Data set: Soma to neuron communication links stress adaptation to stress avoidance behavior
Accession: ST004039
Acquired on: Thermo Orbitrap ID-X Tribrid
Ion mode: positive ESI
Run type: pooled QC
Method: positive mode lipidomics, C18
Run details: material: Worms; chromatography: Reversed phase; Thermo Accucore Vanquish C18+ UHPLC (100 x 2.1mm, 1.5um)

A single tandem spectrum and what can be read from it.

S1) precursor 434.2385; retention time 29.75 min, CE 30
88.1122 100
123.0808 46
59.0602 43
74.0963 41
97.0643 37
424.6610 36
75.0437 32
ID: Best ion formula, uncertain: C20H36NO9+. A better scan would help confirm this. Confidence 0.77. The spectrum may be mixed.
Annotated peaks: 74.0963 C4H12N+ | 75.0437 C3H7O2+ | 88.1122 C5H14N+ | 97.0643 C6H9O+ | 123.0808 C8H11O+
